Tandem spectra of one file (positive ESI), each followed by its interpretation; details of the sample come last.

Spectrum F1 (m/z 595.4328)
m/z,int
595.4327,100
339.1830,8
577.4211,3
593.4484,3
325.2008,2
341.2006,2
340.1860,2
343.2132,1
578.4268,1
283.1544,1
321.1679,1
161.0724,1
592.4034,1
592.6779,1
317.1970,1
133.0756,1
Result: Mass differences fit H2O to 577.4211. Elutes at 600 s.

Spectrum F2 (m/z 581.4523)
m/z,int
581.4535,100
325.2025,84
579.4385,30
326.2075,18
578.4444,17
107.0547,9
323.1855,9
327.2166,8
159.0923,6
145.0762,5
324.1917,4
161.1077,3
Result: No annotation. Elutes at 607 s.

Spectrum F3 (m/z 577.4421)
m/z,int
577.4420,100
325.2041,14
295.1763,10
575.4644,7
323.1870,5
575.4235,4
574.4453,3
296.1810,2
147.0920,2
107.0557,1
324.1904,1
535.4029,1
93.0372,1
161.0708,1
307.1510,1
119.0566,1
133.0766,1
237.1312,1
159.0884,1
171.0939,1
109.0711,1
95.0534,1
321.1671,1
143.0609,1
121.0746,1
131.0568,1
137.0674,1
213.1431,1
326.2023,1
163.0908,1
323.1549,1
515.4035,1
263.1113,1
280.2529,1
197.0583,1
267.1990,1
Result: Low-mass fragments fit 143.0609 C9H7N2+. Elutes at 608 s.

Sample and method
Species: Sarcophyton glaucum
Mass spectrometer: maXis
This injection: material: soft coral tissue, dried; method: C18 reverse phase, ESI positive, maXis; latitude and longitude as deposited: 7.54 N, 134.47 E; extract: dichloromethane-methanol (1:1); genotype: clade D
Dataset: Sarcophyton coral samples from Palau
Repository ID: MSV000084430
